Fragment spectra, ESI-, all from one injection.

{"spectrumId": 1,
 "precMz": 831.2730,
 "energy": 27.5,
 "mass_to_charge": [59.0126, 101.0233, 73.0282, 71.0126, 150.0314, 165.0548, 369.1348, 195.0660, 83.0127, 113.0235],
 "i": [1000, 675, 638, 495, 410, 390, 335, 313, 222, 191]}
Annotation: By mass alone: 150.0314 C6H4N3O2-. No confident formula. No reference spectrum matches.

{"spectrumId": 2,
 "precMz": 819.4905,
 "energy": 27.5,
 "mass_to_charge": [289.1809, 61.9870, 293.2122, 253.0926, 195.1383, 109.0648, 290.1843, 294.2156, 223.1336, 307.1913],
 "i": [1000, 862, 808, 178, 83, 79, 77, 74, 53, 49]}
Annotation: Tentative composition C45H71O13-.
Peak formulas, by exact mass: 195.1383 = C12H19O2- | 223.1336 = C13H19O3- | 253.0926 = C9H17O8- | 289.1809 = C18H25O3- | 293.2122 = C18H29O3- | 307.1913 = C18H27O4-

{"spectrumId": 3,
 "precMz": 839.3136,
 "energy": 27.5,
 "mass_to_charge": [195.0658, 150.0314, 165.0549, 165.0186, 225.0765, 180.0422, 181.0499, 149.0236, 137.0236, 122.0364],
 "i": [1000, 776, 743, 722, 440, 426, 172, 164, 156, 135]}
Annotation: By mass alone: 150.0314 C6H4N3O2-, 122.0364 C5H4N3O-. No confident formula. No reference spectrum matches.

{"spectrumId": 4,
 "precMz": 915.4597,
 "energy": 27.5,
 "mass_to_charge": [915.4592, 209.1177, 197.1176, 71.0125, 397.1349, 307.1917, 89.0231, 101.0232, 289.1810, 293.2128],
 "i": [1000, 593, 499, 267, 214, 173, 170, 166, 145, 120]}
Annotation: Tentative composition C45H71O19-.
Peak formulas, by exact mass: 197.1176 = C11H17O3- | 209.1177 = C12H17O3- | 289.1810 = C18H25O3- | 293.2128 = C18H29O3- | 307.1917 = C18H27O4- | 397.1349 = C15H25O12- | 915.4592 = C45H71O19- (precursor)

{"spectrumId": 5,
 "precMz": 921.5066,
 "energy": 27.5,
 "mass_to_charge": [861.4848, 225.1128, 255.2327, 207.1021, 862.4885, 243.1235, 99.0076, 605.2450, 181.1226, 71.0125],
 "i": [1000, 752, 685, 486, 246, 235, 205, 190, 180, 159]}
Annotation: Tentative composition C45H77O19-.
Peak formulas, by exact mass: 207.1021 = C12H15O3- | 225.1128 = C12H17O4- | 243.1235 = C12H19O5- | 255.2327 = C16H31O2- | 605.2450 = C27H41O15- | 861.4848 = C43H73O17-

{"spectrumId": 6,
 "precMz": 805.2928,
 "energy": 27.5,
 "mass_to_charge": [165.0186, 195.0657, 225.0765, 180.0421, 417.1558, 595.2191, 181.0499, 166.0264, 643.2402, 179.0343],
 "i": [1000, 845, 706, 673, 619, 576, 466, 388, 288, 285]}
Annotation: Tentatively COc1cc(C(O)C(CO)Oc2c(OC)cc(C3OCC4C(c5cc(OC)c(OC6OC(CO)C(O)C(O)C6O)c(OC)c5)OCC34)cc2OC)cc(OC)c1O or a related isomer (C39H50O18, [M-H]-). Likely class: Lignan glycosides.
Peak formulas, by exact mass: 165.0186 = C8H5O4- | 166.0264 = C8H6O4-• | 179.0343 = C9H7O4- | 180.0421 = C9H8O4-• | 181.0499 = C9H9O4- | 195.0657 = C10H11O4- | 225.0765 = C11H13O5- | 417.1558 = C22H25O8- | 595.2191 = C32H35O11- | 643.2402 = C33H39O13-

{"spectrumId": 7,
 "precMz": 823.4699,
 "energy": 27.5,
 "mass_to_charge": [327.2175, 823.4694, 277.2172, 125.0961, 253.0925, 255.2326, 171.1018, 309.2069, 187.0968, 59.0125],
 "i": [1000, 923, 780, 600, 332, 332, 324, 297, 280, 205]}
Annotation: Tentative composition C40H71O17-.
Peak formulas, by exact mass: 187.0968 = C9H15O4- | 253.0925 = C9H17O8- | 255.2326 = C16H31O2- | 277.2172 = C18H29O2- | 309.2069 = C18H29O4- | 327.2175 = C18H31O5- | 823.4694 = C40H71O17- (precursor)

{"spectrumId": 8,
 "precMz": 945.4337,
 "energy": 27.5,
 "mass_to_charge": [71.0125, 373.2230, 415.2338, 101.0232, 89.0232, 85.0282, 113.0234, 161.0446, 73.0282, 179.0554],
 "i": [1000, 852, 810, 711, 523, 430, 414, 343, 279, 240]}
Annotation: Ion C45H69O21-, likely [M+HCOO]- of C44H68O19; structure open.

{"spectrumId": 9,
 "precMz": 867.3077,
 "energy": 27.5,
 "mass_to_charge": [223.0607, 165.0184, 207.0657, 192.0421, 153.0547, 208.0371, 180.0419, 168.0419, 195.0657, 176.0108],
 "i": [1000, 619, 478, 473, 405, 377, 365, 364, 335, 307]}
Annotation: By mass alone: 168.0419 C6H6N3O3-. No confident formula. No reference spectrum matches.

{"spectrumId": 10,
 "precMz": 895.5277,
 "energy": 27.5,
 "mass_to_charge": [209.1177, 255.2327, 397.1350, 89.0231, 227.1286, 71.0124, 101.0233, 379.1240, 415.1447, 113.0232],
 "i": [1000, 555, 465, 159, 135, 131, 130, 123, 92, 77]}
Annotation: Tentative composition C44H79O18-.
Peak formulas, by exact mass: 209.1177 = C12H17O3- | 227.1286 = C12H19O4- | 255.2327 = C16H31O2- | 379.1240 = C15H23O11- | 397.1350 = C15H25O12-

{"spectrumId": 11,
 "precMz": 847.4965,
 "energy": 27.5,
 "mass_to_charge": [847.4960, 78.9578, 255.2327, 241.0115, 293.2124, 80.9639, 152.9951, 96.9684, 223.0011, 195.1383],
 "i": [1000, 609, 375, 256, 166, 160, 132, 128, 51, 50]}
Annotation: The ion is C43H76O14P-.
Peak formulas, by exact mass: 152.9951 = C3H6O5P- | 195.1383 = C12H19O2- | 223.0011 = C6H8O7P- | 241.0115 = C6H10O8P- | 255.2327 = C16H31O2- | 293.2124 = C18H29O3- | 847.4960 = C43H76O14P- (precursor)

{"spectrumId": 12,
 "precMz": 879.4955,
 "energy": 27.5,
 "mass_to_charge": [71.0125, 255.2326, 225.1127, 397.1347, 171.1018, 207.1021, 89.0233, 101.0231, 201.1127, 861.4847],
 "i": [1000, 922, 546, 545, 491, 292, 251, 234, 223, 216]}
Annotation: Ion C43H75O18-, likely [M-H]- of C43H76O18; structure open.
Peak formulas, by exact mass: 201.1127 = C10H17O4- | 207.1021 = C12H15O3- | 225.1127 = C12H17O4- | 255.2326 = C16H31O2- | 397.1347 = C15H25O12- | 861.4847 = C43H73O17-

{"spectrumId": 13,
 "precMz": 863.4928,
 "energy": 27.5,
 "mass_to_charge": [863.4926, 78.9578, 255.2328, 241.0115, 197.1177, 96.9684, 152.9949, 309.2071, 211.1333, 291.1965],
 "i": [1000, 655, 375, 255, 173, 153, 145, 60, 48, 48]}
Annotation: Tentative composition C43H76O15P-.

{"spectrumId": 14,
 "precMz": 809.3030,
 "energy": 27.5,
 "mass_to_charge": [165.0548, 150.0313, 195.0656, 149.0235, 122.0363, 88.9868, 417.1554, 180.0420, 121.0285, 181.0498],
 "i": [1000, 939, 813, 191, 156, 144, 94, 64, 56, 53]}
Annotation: By mass alone: 150.0313 C6H4N3O2-, 122.0363 C5H4N3O-. No confident formula. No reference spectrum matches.

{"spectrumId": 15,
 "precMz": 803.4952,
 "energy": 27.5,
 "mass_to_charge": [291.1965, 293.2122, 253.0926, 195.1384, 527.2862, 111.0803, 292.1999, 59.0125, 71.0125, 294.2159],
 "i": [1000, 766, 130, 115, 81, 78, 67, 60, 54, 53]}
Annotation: Tentative composition C45H71O12-.
Peak formulas, by exact mass: 195.1384 = C12H19O2- | 253.0926 = C9H17O8- | 291.1965 = C18H27O3- | 293.2122 = C18H29O3- | 527.2862 = C27H43O10-

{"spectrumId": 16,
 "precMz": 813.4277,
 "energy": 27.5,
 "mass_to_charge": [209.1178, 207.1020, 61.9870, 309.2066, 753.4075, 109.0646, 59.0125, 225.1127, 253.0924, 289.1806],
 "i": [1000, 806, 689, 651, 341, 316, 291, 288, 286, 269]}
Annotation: Tentative composition C41H65O16-.
Peak formulas, by exact mass: 207.1020 = C12H15O3- | 209.1178 = C12H17O3- | 225.1127 = C12H17O4- | 253.0924 = C9H17O8- | 289.1806 = C18H25O3- | 309.2066 = C18H29O4- | 753.4075 = C39H61O14-

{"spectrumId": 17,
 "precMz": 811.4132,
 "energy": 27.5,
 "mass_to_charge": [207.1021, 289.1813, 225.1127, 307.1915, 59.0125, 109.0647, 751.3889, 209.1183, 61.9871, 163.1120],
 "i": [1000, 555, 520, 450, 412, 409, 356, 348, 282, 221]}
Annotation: Tentative composition C41H63O16-.
Peak formulas, by exact mass: 163.1120 = C11H15O- | 207.1021 = C12H15O3- | 209.1183 = C12H17O3- | 225.1127 = C12H17O4- | 289.1813 = C18H25O3- | 307.1915 = C18H27O4-

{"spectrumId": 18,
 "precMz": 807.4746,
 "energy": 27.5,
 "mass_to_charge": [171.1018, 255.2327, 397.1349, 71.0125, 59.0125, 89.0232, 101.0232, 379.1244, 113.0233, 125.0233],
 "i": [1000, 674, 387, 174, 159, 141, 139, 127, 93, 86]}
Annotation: Ion C40H71O16-, likely [M-H]- of C40H72O16; structure open.

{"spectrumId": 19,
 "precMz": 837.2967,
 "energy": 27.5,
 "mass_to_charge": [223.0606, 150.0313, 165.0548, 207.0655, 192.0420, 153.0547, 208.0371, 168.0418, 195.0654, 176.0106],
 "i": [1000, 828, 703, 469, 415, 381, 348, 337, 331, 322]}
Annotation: By mass alone: 168.0418 C6H6N3O3-, 150.0313 C6H4N3O2-. No confident formula. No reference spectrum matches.

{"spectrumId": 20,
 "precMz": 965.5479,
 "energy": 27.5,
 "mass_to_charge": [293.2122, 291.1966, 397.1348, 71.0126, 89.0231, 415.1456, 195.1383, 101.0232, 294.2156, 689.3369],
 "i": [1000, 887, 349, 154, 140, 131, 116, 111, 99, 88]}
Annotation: Tentative composition C51H81O17-.
Peak formulas, by exact mass: 195.1383 = C12H19O2- | 291.1966 = C18H27O3- | 293.2122 = C18H29O3- | 397.1348 = C15H25O12- | 415.1456 = C15H27O13-

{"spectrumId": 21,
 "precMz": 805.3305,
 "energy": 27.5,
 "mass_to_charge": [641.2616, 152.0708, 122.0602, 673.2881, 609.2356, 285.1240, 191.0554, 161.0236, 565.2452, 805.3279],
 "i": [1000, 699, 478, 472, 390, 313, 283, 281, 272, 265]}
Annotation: Tentative composition C41H49N4O13-. Likely class: Tetrapyrroles and derivatives.
Possible structures for C41H50N4O13 [M-H]- (probability): C=CC1=C(C)C(Cc2[nH]c(C3c4[nH]c(Cc5[nH]c(C=O)c(C)c5CCOC5OC(CO)C(O)C(O)C5O)c(C)c4C(=O)C3C(=O)OC)c(CCC(=O)O)c2C)NC1=O: 0.37 | none of these: 0.63
Peak formulas, by exact mass: 122.0602 = C5H6N4-• | 152.0708 = C6H8N4O-• | 191.0554 = C7H11O6- | 285.1240 = C16H17N2O3- | 673.2881 = C36H41N4O9- | 805.3279 = C41H49N4O13- (precursor)

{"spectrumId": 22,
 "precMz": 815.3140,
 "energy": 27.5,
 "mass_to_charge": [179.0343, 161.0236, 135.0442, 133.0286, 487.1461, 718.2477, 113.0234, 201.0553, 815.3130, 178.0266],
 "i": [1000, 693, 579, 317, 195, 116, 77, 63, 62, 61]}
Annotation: Tentative composition C41H51O17-.
Peak formulas, by exact mass: 161.0236 = C9H5O3- | 179.0343 = C9H7O4- | 201.0553 = C12H9O3- | 487.1461 = C21H27O13- | 718.2477 = C35H42O16-• | 815.3130 = C41H51O17- (precursor)

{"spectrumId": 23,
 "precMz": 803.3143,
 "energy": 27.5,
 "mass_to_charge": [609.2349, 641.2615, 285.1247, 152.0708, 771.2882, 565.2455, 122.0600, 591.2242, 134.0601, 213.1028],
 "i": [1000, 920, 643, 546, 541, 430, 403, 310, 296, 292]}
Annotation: Losses from the precursor: CH4O to 771.2882, C6H10O5 to 641.2615. No confident formula. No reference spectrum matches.

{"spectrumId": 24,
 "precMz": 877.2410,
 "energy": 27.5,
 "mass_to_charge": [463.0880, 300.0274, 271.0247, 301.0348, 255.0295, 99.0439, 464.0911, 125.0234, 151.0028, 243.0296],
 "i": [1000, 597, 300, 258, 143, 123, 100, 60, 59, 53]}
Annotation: Tentative composition C40H45O22-.
Peak formulas, by exact mass: 243.0296 = C13H7O5- | 300.0274 = C15H8O7-• | 301.0348 = C15H9O7- | 463.0880 = C21H19O12-

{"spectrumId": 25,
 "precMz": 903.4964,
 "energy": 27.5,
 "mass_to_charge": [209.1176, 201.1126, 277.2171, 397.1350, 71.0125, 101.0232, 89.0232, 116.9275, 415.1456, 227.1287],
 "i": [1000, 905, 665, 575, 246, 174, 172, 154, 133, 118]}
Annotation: Tentative composition C45H75O18-.
Peak formulas, by exact mass: 201.1126 = C10H17O4- | 209.1176 = C12H17O3- | 227.1287 = C12H19O4- | 277.2171 = C18H29O2- | 397.1350 = C15H25O12- | 415.1456 = C15H27O13-

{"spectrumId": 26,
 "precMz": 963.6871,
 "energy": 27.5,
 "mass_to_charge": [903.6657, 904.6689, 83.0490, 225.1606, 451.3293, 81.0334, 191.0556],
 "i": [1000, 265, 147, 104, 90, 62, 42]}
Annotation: Tentatively O=C1CCCCC(=O)NCCCCCCNC(=O)CCCCC(=O)NCCCCCCNC(=O)CCCCC(=O)NCCCCCCNC(=O)CCCCC(=O)NCCCCCCN1 (C48H88N8O8, [M+CH3COO]-).
Possible structures for C48H88N8O8 [M+CH3COO]- (probability): O=C1CCCCC(=O)NCCCCCCNC(=O)CCCCC(=O)NCCCCCCNC(=O)CCCCC(=O)NCCCCCCNC(=O)CCCCC(=O)NCCCCCCN1: 0.67 | none of these: 0.33
Peak formulas, by exact mass: 191.0556 = C7H11O6- | 225.1606 = C12H21N2O2- | 903.6657 = C48H87N8O8-

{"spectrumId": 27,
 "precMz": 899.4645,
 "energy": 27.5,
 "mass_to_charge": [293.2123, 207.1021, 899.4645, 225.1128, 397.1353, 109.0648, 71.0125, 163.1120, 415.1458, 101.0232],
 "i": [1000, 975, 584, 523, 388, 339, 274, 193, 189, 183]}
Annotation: Tentative composition C45H71O18-.
Peak formulas, by exact mass: 163.1120 = C11H15O- | 207.1021 = C12H15O3- | 225.1128 = C12H17O4- | 293.2123 = C18H29O3- | 397.1353 = C15H25O12- | 415.1458 = C15H27O13- | 899.4645 = C45H71O18- (precursor)

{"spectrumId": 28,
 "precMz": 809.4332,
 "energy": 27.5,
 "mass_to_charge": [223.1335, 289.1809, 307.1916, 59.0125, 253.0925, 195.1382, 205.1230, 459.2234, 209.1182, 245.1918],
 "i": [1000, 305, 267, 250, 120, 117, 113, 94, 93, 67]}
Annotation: Tentative composition C42H65O15-.
Peak formulas, by exact mass: 205.1230 = C13H17O2- | 209.1182 = C12H17O3- | 223.1335 = C13H19O3- | 245.1918 = C17H25O- | 253.0925 = C9H17O8- | 289.1809 = C18H25O3- | 307.1916 = C18H27O4- | 459.2234 = C22H35O10-

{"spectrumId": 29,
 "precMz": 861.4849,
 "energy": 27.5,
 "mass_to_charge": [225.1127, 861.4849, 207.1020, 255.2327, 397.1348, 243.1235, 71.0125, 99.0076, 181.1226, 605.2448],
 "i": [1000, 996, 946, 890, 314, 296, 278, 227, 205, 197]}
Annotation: Ion C43H73O17-, likely [M-H]- of C43H74O17; structure open.
Peak formulas, by exact mass: 207.1020 = C12H15O3- | 225.1127 = C12H17O4- | 243.1235 = C12H19O5- | 255.2327 = C16H31O2- | 397.1348 = C15H25O12- | 605.2448 = C27H41O15- | 861.4849 = C43H73O17- (precursor)

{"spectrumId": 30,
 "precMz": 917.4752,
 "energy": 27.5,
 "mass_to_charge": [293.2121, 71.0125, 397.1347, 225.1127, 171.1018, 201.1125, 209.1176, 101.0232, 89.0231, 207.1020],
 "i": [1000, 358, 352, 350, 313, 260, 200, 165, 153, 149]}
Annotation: Tentative composition C45H73O19-.
Peak formulas, by exact mass: 201.1125 = C10H17O4- | 207.1020 = C12H15O3- | 209.1176 = C12H17O3- | 225.1127 = C12H17O4- | 293.2121 = C18H29O3- | 397.1347 = C15H25O12-

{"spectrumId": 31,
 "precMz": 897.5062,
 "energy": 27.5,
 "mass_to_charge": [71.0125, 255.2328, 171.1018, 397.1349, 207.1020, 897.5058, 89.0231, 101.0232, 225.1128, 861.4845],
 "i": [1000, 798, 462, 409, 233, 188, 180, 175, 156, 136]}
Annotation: Ion C43H77O19-, likely [M-H]- of C43H78O19; structure open.
Peak formulas, by exact mass: 207.1020 = C12H15O3- | 225.1128 = C12H17O4- | 255.2328 = C16H31O2- | 397.1349 = C15H25O12- | 861.4845 = C43H73O17- | 897.5058 = C43H77O19- (precursor)

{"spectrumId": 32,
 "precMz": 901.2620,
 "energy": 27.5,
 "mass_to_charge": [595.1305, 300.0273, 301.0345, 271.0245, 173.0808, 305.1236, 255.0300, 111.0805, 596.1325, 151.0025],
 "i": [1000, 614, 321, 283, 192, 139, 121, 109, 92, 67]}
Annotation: Ion C39H49O24-, likely [M-H]- of C39H50O24; structure open.
Possible structures for C39H50O24 [M-H]- (probability): CC1OC(OCC2OC(Oc3c(-c4ccc(O)c(O)c4)oc4cc(O)cc(O)c4c3=O)C(OC3OC(C)C(O)C(OC4OC(C)C(O)C(O)C4O)C3O)C(O)C2O)C(O)C(O)C1O: 0.13 | CC1OC(OCC2OC(Oc3c(-c4ccc(O)c(O)c4)oc4cc(OC5OC(C)C(O)C(O)C5O)cc(O)c4c3=O)C(OC3OC(C)C(O)C(O)C3O)C(O)C2O)C(O)C(O)C1O: 0.05 | none of these: 0.82
Peak formulas, by exact mass: 300.0273 = C15H8O7-• | 305.1236 = C13H21O8- | 595.1305 = C26H27O16-

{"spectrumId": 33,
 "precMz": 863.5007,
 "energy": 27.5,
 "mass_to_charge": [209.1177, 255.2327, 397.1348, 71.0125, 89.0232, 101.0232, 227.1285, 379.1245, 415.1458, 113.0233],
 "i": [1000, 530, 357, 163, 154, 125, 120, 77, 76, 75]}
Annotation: Tentative composition C43H75O17-.
Peak formulas, by exact mass: 209.1177 = C12H17O3- | 227.1285 = C12H19O4- | 255.2327 = C16H31O2- | 379.1245 = C15H23O11- | 397.1348 = C15H25O12- | 415.1458 = C15H27O13-

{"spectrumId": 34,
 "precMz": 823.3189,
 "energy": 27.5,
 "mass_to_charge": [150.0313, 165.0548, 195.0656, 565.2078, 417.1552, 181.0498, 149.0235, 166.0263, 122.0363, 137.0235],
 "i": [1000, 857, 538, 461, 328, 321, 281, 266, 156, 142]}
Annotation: By mass alone: 166.0263 C6H4N3O3-, 150.0313 C6H4N3O2-, 122.0363 C5H4N3O-. No confident formula. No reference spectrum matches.

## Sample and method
Species named by the depositors: Liriodendron chinense
Mass spectrometer: Q Exactive
Study: Reference metabolome of Liriodendron chinense, several tissues, redundant spectra removed
